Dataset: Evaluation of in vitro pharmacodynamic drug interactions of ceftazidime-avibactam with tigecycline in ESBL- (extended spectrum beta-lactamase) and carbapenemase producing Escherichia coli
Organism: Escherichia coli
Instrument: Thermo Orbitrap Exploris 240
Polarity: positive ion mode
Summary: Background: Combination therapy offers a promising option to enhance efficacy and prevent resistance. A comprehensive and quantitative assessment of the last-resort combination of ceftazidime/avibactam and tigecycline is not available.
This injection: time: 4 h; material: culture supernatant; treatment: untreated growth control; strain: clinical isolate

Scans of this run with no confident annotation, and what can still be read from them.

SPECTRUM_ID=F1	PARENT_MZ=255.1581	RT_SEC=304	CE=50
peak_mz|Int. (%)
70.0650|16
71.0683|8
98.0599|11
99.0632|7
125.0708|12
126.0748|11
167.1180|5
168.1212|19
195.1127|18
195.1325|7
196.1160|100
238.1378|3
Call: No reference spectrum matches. Formula: undetermined. Small ions: 70.0650 C4H8N+. The spectrum may be mixed.

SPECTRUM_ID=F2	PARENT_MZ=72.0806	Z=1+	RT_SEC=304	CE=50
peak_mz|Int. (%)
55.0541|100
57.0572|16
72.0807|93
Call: The ion is C4H10N+.
Peak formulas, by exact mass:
m/z 72.0807 precursor
m/z 55.0541 C4H7+ (loss of NH3)

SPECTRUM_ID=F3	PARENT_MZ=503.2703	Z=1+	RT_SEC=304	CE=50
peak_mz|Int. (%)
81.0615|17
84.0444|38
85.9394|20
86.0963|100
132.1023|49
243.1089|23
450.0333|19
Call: Best ion formula, uncertain: C22H39N4O9+.
Peak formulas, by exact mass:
m/z 243.1089 C9H15N4O4+
m/z 132.1023 C6H14NO2+
m/z 86.0963 C5H12N+
m/z 84.0444 C4H6NO+

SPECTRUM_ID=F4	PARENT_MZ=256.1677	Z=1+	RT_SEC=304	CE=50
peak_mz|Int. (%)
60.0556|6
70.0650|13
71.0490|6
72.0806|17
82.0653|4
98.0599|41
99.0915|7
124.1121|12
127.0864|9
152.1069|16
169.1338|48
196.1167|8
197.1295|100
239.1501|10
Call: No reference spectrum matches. Formula: undetermined. Small ions: 169.1338 C9H17N2O+, 152.1069 C9H14NO+, 124.1121 C8H14N+, 98.0599 C5H8NO+, 72.0806 C4H10N+, 71.0490 C4H7O+, 70.0650 C4H8N+. The spectrum may be mixed.

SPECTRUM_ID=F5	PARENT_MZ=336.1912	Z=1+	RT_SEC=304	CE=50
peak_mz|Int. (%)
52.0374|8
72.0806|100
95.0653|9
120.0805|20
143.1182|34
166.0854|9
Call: Ion C17H26N3O4+, likely [M+H]+ of C17H25N3O4; structure open.
Peak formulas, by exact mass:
m/z 166.0854 C9H12NO2+
m/z 143.1182 C7H15N2O+
m/z 120.0805 C8H10N+
m/z 72.0806 C4H10N+
Possible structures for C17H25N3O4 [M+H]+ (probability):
Ala-Val-Phe, CC(N)C(=O)NC(C(=O)NC(Cc1ccccc1)C(=O)O)C(C)C 24%
Val-Ala-Phe, CC(NC(=O)C(N)C(C)C)C(=O)NC(Cc1ccccc1)C(=O)O 22%
not listed 54%

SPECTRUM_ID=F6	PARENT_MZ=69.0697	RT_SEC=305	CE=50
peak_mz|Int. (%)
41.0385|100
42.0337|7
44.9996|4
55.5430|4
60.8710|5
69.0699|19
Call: Best ion formula, uncertain: C5H9+.
Peak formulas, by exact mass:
m/z 69.0699 precursor
m/z 41.0385 C3H5+ (loss of C2H4)

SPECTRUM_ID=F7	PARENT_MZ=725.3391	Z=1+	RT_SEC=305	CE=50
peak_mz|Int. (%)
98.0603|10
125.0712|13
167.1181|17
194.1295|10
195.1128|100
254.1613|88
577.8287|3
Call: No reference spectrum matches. Formula: undetermined. Small ions: 167.1181 C9H15N2O+, 125.0712 C6H9N2O+, 98.0603 C5H8NO+.

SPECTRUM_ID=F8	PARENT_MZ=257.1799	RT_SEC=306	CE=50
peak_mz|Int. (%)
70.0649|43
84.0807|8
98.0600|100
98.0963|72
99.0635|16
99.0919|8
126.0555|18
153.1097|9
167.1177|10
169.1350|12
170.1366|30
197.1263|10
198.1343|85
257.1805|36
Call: Ion C11H22N5O2+, likely [M+H]+ of C11H21N5O2; structure open. The selected precursor is its M+1 isotope peak. The spectrum may be mixed.

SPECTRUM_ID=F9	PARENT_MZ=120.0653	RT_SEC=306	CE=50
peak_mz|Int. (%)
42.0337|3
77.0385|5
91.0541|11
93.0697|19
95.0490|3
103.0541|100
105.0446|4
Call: The ion is C4H10NO3+. The spectrum may be mixed.

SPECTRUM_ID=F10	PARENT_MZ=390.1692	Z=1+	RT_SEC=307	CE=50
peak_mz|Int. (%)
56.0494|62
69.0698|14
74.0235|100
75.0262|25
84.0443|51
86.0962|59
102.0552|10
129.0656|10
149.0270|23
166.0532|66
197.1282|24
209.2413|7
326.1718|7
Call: Ion C16H28N3O6S+, likely [M+H]+ of C16H27N3O6S; structure open.
Peak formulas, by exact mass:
m/z 197.1282 C10H17N2O2+
m/z 166.0532 C5H12NO3S+
m/z 149.0270 C5H9O3S+
m/z 129.0656 C5H9N2O2+
m/z 102.0552 C4H8NO2+
m/z 86.0962 C5H12N+
m/z 84.0443 C4H6NO+
m/z 74.0235 C2H4NO2+
m/z 69.0698 C5H9+
m/z 56.0494 C3H6N+
Possible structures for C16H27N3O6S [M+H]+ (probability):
CCC(C)C(NC(=O)C1CCC(=O)N1)C(=O)NC(CCS(C)=O)C(=O)O (in silico) 11%
CC(C)CC(NC(=O)C1CCC(=O)N1)C(=O)NC(CCS(C)=O)C(=O)O (in silico) 3%
not listed 86%

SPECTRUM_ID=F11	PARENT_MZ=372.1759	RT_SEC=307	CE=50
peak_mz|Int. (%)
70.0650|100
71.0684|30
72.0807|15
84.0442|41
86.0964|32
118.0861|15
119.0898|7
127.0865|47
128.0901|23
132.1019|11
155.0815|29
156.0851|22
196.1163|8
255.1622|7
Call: Best ion formula, uncertain: C16H26N3O7+. The spectrum may be mixed.
Peak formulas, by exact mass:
m/z 155.0815 C7H11N2O2+
m/z 132.1019 C6H14NO2+
m/z 127.0865 C6H11N2O+
m/z 118.0861 C5H12NO2+
m/z 86.0964 C5H12N+
m/z 84.0442 C4H6NO+
m/z 72.0807 C4H10N+
m/z 70.0650 C4H8N+

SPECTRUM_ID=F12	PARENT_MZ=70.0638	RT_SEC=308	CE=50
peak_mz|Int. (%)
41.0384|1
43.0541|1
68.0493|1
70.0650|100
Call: Best ion formula, uncertain: C4H8N+.
Peak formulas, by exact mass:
m/z 70.0650 precursor
m/z 43.0541 C3H7+ (loss of HCN)
m/z 41.0384 C3H5+ (loss of CH3N)

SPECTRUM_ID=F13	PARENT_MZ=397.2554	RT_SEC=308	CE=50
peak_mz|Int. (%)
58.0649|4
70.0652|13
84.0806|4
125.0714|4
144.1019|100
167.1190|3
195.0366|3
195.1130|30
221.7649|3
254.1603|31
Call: Best ion formula, uncertain: C18H33N6O4+.
Peak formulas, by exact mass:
m/z 254.1603 C11H20N5O2+
m/z 195.1130 C10H15N2O2+
m/z 144.1019 C7H14NO2+
m/z 70.0652 C4H8N+

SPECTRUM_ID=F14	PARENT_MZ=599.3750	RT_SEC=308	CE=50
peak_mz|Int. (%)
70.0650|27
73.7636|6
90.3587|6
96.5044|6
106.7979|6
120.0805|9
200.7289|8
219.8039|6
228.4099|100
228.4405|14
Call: Best ion formula, uncertain: C28H51N6O8+. A better scan would help confirm this. Much of the strong signal is not assigned to this ion.

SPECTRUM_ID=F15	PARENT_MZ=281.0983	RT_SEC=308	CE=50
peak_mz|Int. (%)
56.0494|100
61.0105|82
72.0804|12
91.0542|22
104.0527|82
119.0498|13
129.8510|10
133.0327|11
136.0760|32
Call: [M+H]+ of C10H20N2O3S2; probably H-met-met-oh, CSCCC(N)C(=O)NC(CCSC)C(=O)O or a near isomer.
Peak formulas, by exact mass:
m/z 136.0760 C8H10NO+
m/z 119.0498 C8H7O+
m/z 104.0527 C4H10NS+
m/z 91.0542 C7H7+
m/z 72.0804 C4H10N+
m/z 61.0105 C2H5S+
m/z 56.0494 C3H6N+
Possible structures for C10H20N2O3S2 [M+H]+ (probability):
H-met-met-oh, CSCCC(N)C(=O)NC(CCSC)C(=O)O 74%
not listed 26%

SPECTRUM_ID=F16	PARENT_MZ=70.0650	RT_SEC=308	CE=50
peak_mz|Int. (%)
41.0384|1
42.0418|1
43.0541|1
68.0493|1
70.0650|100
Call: The ion is C4H8N+.
Peak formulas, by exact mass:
m/z 70.0650 precursor
m/z 43.0541 C3H7+ (loss of HCN)
m/z 41.0384 C3H5+ (loss of CH3N)

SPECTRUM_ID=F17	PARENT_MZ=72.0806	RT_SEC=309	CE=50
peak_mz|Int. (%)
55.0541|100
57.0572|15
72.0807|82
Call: The ion is C4H10N+.
Peak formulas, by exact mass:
m/z 72.0807 precursor
m/z 55.0541 C4H7+ (loss of NH3)

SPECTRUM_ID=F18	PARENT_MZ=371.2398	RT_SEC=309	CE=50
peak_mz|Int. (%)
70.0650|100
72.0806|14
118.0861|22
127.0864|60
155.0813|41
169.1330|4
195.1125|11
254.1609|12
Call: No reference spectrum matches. Ranked ion formulas (unconfirmed): C16H31N6O4+ 0.61. Top candidate: [M+H]+ of C16H30N6O4. Under C16H31N6O4+: fragment formulas: 254.1609 C11H20N5O2+, 195.1125 C10H15N2O2+, 155.0813 C7H11N2O2+, 127.0864 C6H11N2O+, 118.0861 C5H12NO2+, 72.0806 C4H10N+, 70.0650 C4H8N+. The spectrum may be mixed.

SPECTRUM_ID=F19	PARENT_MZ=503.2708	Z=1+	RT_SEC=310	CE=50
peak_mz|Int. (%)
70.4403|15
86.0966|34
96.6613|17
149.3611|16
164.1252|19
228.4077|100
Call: Best ion formula, uncertain: C22H39N4O9+. A better scan would help confirm this. Much of the strong signal is not assigned to this ion.

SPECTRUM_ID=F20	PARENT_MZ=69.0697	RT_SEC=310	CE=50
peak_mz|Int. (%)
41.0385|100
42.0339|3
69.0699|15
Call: Best ion formula, uncertain: C5H9+.
Peak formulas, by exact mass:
m/z 69.0699 precursor
m/z 41.0385 C3H5+ (loss of C2H4)
Possible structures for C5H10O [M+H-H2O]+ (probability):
2-methyl-3-buten-2-ol, C=CC(C)(C)O 21%
PRENOL, CC(C)=CCO 4%
not listed 75%

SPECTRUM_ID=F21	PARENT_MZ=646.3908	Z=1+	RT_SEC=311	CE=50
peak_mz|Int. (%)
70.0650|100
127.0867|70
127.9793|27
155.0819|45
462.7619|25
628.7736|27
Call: Ion C32H52N7O7+, likely [M+H]+ of C32H51N7O7; structure open. A better scan would help confirm this.
Peak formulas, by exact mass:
m/z 155.0819 C7H11N2O2+
m/z 127.0867 C6H11N2O+
m/z 70.0650 C4H8N+

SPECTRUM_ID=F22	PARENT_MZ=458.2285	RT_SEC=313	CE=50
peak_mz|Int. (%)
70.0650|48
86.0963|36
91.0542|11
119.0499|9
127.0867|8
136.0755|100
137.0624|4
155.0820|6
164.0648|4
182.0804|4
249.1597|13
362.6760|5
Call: Ion C24H32N3O6+, likely [M+H]+ of C24H31N3O6; structure open.
Peak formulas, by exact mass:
m/z 249.1597 C14H21N2O2+
m/z 182.0804 C9H12NO3+
m/z 155.0820 C7H11N2O2+
m/z 136.0755 C8H10NO+
m/z 127.0867 C6H11N2O+
m/z 119.0499 C8H7O+
m/z 91.0542 C7H7+
m/z 86.0963 C5H12N+
m/z 70.0650 C4H8N+
Possible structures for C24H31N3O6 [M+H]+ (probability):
Tyr-Tyr-Leu, CC(C)CC(NC(=O)C(Cc1ccc(O)cc1)NC(=O)C(N)Cc1ccc(O)cc1)C(=O)O 6%
Tyr-Leu-Tyr, CC(C)CC(NC(=O)C(N)Cc1ccc(O)cc1)C(=O)NC(Cc1ccc(O)cc1)C(=O)O 4%
Tyr-Tyr-Ile, CCC(C)C(NC(=O)C(Cc1ccc(O)cc1)NC(=O)C(N)Cc1ccc(O)cc1)C(=O)O 3%
not listed 87%

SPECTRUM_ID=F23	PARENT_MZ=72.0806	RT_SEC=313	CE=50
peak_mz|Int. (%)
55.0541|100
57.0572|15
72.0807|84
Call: The ion is C4H10N+.
Peak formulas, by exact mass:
m/z 72.0807 precursor
m/z 55.0541 C4H7+ (loss of NH3)

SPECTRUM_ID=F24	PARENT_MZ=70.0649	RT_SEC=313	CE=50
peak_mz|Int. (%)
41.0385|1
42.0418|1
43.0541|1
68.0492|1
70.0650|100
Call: The ion is C4H8N+. May be an in-source fragment.
Peak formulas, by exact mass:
m/z 70.0650 precursor
m/z 43.0541 C3H7+ (loss of HCN)
m/z 41.0385 C3H5+ (loss of CH3N)

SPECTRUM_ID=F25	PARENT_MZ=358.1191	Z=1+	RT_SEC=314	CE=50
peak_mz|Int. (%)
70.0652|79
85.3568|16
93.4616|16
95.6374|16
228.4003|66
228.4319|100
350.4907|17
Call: The ion is C13H25KN3O4S+. This ion alone may not settle the call. Much of the strong signal is not assigned to this ion.

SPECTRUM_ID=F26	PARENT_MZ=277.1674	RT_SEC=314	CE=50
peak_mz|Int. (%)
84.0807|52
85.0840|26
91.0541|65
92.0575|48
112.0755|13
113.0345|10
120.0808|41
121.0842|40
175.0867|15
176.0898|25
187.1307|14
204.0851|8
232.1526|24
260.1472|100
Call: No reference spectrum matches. Formula: undetermined. Small ions: 120.0808 C8H10N+, 113.0345 C4H5N2O2+, 112.0755 C6H10NO+, 91.0541 C7H7+, 84.0807 C5H10N+. The spectrum may be mixed.

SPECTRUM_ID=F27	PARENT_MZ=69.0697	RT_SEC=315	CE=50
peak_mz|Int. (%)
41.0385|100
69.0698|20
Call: The ion is C5H9+.
Peak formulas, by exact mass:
m/z 41.0385 C3H5+ (loss of C2H4)
Possible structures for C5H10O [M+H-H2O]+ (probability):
2-methyl-3-buten-2-ol, C=CC(C)(C)O 16%
1-methylcyclobutan-1-ol, CC1(O)CCC1 3%
not listed 81%

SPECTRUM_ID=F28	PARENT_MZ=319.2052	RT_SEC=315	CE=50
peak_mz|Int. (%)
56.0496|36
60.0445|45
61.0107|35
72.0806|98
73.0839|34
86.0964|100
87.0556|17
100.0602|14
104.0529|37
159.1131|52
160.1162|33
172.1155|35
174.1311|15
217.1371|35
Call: Ion C14H28N3O5+, likely [M+H]+ of C14H27N3O5; structure open. The selected precursor is its M+1 isotope peak.

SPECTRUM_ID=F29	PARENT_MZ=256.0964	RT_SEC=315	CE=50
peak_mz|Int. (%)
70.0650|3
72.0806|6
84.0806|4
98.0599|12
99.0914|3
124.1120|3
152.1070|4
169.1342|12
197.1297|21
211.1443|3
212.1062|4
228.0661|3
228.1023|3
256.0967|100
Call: Best ion formula, uncertain: C15H14NO3+. The call may need more than this one scan. The spectrum may be mixed.
